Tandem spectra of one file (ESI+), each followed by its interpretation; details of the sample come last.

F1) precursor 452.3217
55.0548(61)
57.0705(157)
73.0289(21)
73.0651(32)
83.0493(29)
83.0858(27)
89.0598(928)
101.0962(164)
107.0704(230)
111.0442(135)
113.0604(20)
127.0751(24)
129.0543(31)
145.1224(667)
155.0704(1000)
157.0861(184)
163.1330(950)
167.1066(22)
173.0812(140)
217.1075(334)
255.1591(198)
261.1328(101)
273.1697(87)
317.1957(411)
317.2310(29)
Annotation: [M+NH4]+ of C22H42O8, probably Bis[2-(2-butoxyethoxy)ethyl] hexandioate, CCCCOCCOCCOC(=O)CCCCC(=O)OCCOCCOCCCC. Retention 6.4 min.
Annotated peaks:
  217.1075 C10H17O5+
  173.0812 C8H13O4+
  163.1330 C8H19O3+ (*OCCOCCOCCCC)
  157.0861 C8H13O3+
  155.0704 C8H11O3+
  145.1224 C8H17O2+ (*CCOCCOCCCC)
  111.0442 C6H7O2+
  107.0704 C4H11O3+
  101.0962 C6H13O+ (*CCOCCCC)
  89.0598 C4H9O2+
  57.0705 C4H9+ (*CCCC)
  55.0548 C4H7+
Structure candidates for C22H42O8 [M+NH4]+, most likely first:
  Bis[2-(2-butoxyethoxy)ethyl] hexandioate, CCCCOCCOCCOC(=O)CCCCC(=O)OCCOCCOCCCC, p=71%
  bis[2-(2-butoxyethoxy)ethyl] 2-propylpropanedioate, CCCCOCCOCCOC(=O)C(CCC)C(=O)OCCOCCOCCCC, p=3%
  not listed, p=26%

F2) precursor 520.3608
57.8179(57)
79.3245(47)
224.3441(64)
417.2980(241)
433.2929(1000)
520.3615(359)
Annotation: Best ion formula, uncertain: C28H51NNaO6+. This scan alone may not settle the call. Retention 6.5 min.
Annotated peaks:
  520.3615 C28H51NNaO6+ (precursor)
  433.2929 C24H42NaO5+ (loss of C4H9NO)
  417.2980 C24H42NaO4+ (loss of C4H9NO2)

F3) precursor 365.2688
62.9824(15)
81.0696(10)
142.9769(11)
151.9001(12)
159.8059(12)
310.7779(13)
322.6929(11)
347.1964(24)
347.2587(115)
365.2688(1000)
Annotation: Best ion formula, uncertain: C22H37O4+. Retention 6.5 min.
Annotated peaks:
  365.2688 C22H37O4+ (precursor)
  347.2587 C22H35O3+ (loss of H2O)
  81.0696 C6H9+
Structure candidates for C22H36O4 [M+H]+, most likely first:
  2,4-dihydroxy-6-pentadecylbenzoic acid, CCCCCCCCCCCCCCCc1cc(O)cc(O)c1C(=O)O, p=11%
  CCCC12CCCC(O1)C1(C(=O)OC)CCCCCCCCCC2C1=O, p=3%
  not listed, p=86%

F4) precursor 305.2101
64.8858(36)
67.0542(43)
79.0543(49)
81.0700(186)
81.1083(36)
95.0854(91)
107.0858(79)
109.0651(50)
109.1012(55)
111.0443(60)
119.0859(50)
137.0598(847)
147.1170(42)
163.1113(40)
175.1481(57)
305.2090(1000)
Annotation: By mass alone: 119.0859 C9H11+, 111.0443 C6H7O2+, 109.1012 C8H13+, 109.0651 C7H9O+, 107.0858 C8H11+, 95.0854 C7H11+, 81.0700 C6H9+, 79.0543 C6H7+, 67.0542 C5H7+. Retention 6.5 min.

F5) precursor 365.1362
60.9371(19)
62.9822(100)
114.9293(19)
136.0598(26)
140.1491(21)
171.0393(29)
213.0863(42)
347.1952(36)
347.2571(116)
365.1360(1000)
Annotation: Best ion formula, uncertain: C20H22NaO5+. This scan alone may not settle the call. Retention 6.5 min.

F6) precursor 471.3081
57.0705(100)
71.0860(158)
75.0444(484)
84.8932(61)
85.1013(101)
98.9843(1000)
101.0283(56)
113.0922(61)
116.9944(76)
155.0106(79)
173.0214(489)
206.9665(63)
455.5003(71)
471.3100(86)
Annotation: A weak lead: LPG O-16:0, C22H47O8P, [M+H]+. Retention 6.5 min.
Annotated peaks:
  471.3100 C22H48O8P+ (precursor)
  173.0214 C3H10O6P+
  155.0106 C3H8O5P+
  98.9843 H4O4P+
  85.1013 C6H13+
  75.0444 C3H7O2+
  71.0860 C5H11+
  57.0705 C4H9+

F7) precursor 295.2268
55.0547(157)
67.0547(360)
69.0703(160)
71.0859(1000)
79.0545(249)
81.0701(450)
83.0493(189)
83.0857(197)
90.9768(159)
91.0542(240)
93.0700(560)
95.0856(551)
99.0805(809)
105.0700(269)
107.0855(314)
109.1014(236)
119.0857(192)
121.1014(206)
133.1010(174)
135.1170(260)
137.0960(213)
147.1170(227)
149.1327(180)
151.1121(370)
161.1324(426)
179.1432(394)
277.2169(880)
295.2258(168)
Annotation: A weak lead: FA 18:3;O, C18H30O3, [M+H]+. Retention 6.6 min.
Annotated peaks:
  295.2258 C18H31O3+ (precursor)
  277.2169 C18H29O2+ (loss of H2O)
  179.1432 C12H19O+ (loss of C6H12O2)
  161.1324 C12H17+ (loss of C6H14O3)
  151.1121 C10H15O+ (loss of C8H16O2)
  149.1327 C11H17+ (loss of C7H14O3)
  147.1170 C11H15+ (loss of C7H16O3)
  137.0960 C9H13O+ (loss of C9H18O2)
  135.1170 C10H15+ (loss of C8H16O3)
  133.1010 C10H13+ (loss of C8H18O3)
  121.1014 C9H13+ (loss of C9H18O3)
  119.0857 C9H11+ (loss of C9H20O3)
  109.1014 C8H13+ (loss of C10H18O3)
  107.0855 C8H11+ (loss of C10H20O3)
  105.0700 C8H9+ (loss of C10H22O3)
  99.0805 C6H11O+ (loss of C12H20O2)
  95.0856 C7H11+
  93.0700 C7H9+
  91.0542 C7H7+
  83.0857 C6H11+
  83.0493 C5H7O+
  81.0701 C6H9+
  79.0545 C6H7+
  71.0859 C5H11+
  69.0703 C5H9+
  67.0547 C5H7+
  55.0547 C4H7+

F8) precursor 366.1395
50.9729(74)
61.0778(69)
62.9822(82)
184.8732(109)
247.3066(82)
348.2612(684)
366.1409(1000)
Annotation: Best ion formula, uncertain: C20H22NaO5+. What was isolated is the M+1 isotope of that ion. Retention 6.6 min.

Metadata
Source given for the study: environmental samples
MS platform: Q Exactive
Method: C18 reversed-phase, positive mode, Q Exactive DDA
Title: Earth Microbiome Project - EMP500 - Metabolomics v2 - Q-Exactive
